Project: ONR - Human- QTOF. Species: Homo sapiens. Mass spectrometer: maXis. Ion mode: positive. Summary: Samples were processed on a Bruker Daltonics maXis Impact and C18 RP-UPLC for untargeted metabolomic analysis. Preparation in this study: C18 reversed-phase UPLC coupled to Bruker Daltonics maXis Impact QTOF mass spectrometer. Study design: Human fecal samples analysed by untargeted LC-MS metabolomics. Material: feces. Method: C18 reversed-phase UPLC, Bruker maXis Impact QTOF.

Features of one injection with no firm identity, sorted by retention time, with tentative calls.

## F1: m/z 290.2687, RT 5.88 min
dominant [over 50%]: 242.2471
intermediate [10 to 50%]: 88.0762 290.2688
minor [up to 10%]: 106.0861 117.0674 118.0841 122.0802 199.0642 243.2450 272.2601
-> Ion C16H36NO3+, likely [M+H]+ of C16H35NO3; structure open. Likely class: Organonitrogen compounds.
Candidates for C16H35NO3 [M+H]+, with the chance of each: N,N-bis(2-hydroxyethyl)dodecan-1-amine oxide, CCCCCCCCCCCC[N+]([O-])(CCO)CCO (46%) | other (54%)

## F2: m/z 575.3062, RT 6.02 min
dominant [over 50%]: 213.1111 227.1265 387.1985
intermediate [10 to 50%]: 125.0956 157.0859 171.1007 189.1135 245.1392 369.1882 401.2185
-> Tentative composition C28H47O12+.

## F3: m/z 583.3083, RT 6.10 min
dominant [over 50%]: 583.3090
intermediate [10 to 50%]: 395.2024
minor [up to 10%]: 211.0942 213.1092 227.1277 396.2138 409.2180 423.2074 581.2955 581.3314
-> Tentative composition C28H48NaO11+.

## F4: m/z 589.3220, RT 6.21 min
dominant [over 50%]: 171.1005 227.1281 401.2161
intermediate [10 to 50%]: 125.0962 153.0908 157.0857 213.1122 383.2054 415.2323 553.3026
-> Mass differences fit 2 H2O to 553.3026. Tentative composition C29H49O12+.

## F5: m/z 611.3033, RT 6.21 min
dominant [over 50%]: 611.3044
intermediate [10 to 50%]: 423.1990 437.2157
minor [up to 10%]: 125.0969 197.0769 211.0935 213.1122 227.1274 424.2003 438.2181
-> Tentative composition C29H48NaO12+.

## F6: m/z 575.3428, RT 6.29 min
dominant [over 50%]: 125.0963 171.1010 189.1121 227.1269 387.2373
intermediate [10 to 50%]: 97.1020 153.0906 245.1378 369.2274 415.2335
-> Tentative composition C29H51O11+.

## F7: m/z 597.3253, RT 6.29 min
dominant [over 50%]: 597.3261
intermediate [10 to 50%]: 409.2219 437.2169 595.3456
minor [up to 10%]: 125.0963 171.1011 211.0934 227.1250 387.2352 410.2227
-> The ion is C29H50NaO11+. Likely class: Glycerolipids.

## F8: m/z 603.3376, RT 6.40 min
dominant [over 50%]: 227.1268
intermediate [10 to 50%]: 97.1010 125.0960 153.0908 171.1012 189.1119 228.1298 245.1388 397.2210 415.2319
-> Tentative composition C30H51O12+.

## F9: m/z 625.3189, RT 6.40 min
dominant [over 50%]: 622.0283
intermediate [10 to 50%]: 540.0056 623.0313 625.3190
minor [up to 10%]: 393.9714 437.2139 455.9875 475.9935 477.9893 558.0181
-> Tentative composition C30H50NaO12+. This scan alone may not settle the call. Much of the strong signal is not assigned to this ion.

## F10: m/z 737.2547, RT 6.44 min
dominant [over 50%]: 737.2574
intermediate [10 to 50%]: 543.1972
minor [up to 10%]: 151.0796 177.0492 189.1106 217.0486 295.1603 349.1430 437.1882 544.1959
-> Tentatively COc1cc(C=CC(=O)OCC(Cc2ccc(O)c(OC)c2)C(COC(=O)C=Cc2ccc(O)c(OC)c2)Cc2ccc(O)c(OC)c2)ccc1O or a related isomer (C40H42O12, [M+Na]+). This scan alone may not settle the call.
Candidates for C40H42O12 [M+Na]+, with the chance of each: COc1cc(C=CC(=O)OCC(Cc2ccc(O)c(OC)c2)C(COC(=O)C=Cc2ccc(O)c(OC)c2)Cc2ccc(O)c(OC)c2)ccc1O (34%) | COc1ccc(C=CC(=O)OCC(Cc2ccc(O)c(OC)c2)C(COC(=O)C=Cc2ccc(O)c(OC)c2)Cc2ccc(O)c(OC)c2)cc1O (14%) | other (52%)

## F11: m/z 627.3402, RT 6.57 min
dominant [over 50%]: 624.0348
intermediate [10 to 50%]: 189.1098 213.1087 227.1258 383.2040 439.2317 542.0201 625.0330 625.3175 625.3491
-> Tentative composition C30H52NaO12+. This scan alone may not settle the call. Much of the strong signal is not assigned to this ion.

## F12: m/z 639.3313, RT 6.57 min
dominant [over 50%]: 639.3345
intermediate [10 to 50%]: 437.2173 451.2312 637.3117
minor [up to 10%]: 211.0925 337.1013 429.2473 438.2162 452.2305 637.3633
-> Tentative composition C31H52NaO12+.

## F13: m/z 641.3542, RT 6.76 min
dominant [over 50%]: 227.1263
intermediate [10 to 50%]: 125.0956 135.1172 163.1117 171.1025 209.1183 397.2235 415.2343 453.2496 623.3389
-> Small ions: 135.1172 C10H15+.

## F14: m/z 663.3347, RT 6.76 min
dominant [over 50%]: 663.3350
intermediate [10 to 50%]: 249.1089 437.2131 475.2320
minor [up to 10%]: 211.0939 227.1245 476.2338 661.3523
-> Tentative composition C33H52NaO12+.

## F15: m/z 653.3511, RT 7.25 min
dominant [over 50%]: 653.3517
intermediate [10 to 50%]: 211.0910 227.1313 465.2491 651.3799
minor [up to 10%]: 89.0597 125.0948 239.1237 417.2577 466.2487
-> The ion is C32H54NaO12+. This ion alone may not settle the call.

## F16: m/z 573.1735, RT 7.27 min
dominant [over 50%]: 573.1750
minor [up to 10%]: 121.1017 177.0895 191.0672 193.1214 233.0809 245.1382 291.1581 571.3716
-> Ion C30H30NaO10+, likely [M+Na]+ of C30H30O10; structure open. Likely class: Benzene and substituted derivatives. This scan alone may not settle the call.
Candidates for C30H30O10 [M+Na]+, with the chance of each: O=C(OCCOCCOC(=O)c1ccccc1C(=O)OCCOCCOC(=O)c1ccccc1)c1ccccc1 (in silico) (17%) | other (83%)

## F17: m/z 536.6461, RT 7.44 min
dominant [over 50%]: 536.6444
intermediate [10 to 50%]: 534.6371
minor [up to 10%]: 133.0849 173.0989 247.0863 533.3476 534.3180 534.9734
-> Reads as inorganic or metal-containing ion. This scan alone may not settle the call.

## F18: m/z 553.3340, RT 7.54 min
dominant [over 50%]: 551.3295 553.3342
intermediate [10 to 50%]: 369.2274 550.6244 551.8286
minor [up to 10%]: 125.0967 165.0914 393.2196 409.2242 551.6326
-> Tentative composition C28H50NaO9+. This scan alone may not settle the call.

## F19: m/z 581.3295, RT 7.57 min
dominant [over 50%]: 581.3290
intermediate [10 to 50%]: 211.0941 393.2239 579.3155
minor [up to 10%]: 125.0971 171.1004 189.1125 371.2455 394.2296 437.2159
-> Tentative composition C29H50NaO10+.

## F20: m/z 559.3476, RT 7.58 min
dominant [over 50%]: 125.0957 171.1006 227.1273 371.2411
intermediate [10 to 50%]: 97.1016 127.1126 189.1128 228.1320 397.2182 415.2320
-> Tentative composition C29H51O10+.

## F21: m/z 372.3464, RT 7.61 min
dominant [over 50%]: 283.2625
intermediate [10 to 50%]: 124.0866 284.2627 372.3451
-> Likely 2-hexadecanoyloxyethyl-(2-hydroxyethyl)-dimethylazanium, CCCCCCCCCCCCCCCC(=O)OCC[N+](C)(C)CCO or a close isomer (C22H46NO3, [M]+).
Candidates for C22H46NO3 [M]+, with the chance of each: 2-hexadecanoyloxyethyl-(2-hydroxyethyl)-dimethylazanium, CCCCCCCCCCCCCCCC(=O)OCC[N+](C)(C)CCO (72%) | other (28%)

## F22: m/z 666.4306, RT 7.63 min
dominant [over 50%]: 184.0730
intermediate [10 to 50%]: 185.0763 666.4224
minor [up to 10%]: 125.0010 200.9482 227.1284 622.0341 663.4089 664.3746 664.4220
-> Likely the lipid PC 25:1;O2 (C33H64NO10P, [M+H]+).

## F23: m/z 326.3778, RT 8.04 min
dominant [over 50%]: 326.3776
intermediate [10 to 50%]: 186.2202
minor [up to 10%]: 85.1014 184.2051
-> The ion is C22H48N+. This scan alone may not settle the call.

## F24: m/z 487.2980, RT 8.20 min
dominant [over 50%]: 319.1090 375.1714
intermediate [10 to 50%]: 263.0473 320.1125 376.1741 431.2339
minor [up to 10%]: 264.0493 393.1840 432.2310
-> Mass differences fit C4H8 to 431.2339. [M+H]+ of C29H43O4P; best candidate, uncertain: CC(C)(C)c1cc2c(c(C(C)(C)C)c1)OP(=O)(O)Oc1c(cc(C(C)(C)C)cc1C(C)(C)C)C2. Likely class: Organic phosphoric acids and derivatives.
Candidates for C29H43O4P [M+H]+, with the chance of each: CC(C)(C)c1cc2c(c(C(C)(C)C)c1)OP(=O)(O)Oc1c(cc(C(C)(C)C)cc1C(C)(C)C)C2 (53%) | CC(C)(C)c1ccc2c(C(C)(C)C)c1Cc1c(C(C)(C)C)ccc(c1C(C)(C)C)OP(=O)(O)O2 (4%) | COP1(=O)Oc2c(cc(C(C)(C)C)cc2C(C)(C)C)-c2cc(C(C)(C)C)cc(C(C)(C)C)c2O1 (4%) | CC(C)(C)c1cc2c(c(C(C)(C)C)c1)Cc1c(cc(C(C)(C)C)cc1C(C)(C)C)OP(=O)(O)O2 (4%) | other (35%)

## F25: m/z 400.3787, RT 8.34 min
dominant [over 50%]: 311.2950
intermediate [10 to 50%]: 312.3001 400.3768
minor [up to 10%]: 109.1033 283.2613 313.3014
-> Tentative composition C24H50NO3+.
Candidates for C24H50NO3 [M]+, with the chance of each: 2-hydroxyethyl-dimethyl-(2-octadecanoyloxyethyl)azanium, CCCCCCCCCCCCCCCCCC(=O)OCC[N+](C)(C)CCO (45%) | other (55%)

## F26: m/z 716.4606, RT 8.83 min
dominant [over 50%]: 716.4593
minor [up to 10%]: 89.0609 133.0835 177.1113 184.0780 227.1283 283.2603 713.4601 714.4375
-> Tentative composition C34H70NO12S+.

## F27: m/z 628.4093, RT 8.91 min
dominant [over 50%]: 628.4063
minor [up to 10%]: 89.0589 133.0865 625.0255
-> Tentatively CCCCCCCCC=CCCCCCCCCOCCOCCOCCOCCOCCOC(=O)CS(=O)(=O)O or a related isomer (C30H58O10S, [M+NH4]+).
Candidates for C30H58O10S [M+NH4]+, with the chance of each: CCCCCCCCC=CCCCCCCCCOCCOCCOCCOCCOCCOC(=O)CS(=O)(=O)O (69%) | other (31%)

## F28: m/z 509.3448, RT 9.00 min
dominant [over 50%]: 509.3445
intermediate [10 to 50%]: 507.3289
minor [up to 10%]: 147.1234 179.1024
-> Tentative composition C29H49O7+. This scan alone may not settle the call.

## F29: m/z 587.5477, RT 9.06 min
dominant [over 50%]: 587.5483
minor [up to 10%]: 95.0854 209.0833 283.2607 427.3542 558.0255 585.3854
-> Tentative composition C36H72N2NaO2+. This ion alone may not settle the call.

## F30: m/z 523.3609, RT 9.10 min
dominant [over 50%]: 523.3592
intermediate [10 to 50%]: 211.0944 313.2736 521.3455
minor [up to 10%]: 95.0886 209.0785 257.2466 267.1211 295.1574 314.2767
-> Tentative composition C28H52NaO7+.

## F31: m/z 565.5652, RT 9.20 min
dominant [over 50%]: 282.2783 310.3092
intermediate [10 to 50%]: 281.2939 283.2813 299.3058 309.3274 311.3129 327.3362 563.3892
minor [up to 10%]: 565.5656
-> Likely N-[2-(hexadecanoylamino)ethyl]octadecanamide, CCCCCCCCCCCCCCCCCC(=O)NCCNC(=O)CCCCCCCCCCCCCCC or a close isomer (C36H72N2O2, [M+H]+). Likely class: Fatty Acyls.
Candidates for C36H72N2O2 [M+H]+, with the chance of each: N-[2-(hexadecanoylamino)ethyl]octadecanamide, CCCCCCCCCCCCCCCCCC(=O)NCCNC(=O)CCCCCCCCCCCCCCC (73%) | other (27%)

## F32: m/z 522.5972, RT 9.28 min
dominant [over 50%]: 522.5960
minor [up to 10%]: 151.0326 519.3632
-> Tentative composition C36H76N+. This scan alone may not settle the call.

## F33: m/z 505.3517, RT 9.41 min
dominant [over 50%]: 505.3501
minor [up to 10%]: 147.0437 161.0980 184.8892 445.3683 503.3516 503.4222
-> Tentative composition C28H50NaO6+. This scan alone may not settle the call.

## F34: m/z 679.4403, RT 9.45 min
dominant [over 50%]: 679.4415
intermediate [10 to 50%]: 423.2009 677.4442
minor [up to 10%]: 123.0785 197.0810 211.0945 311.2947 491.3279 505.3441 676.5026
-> The ion is C36H64NaO10+. This scan alone may not settle the call.
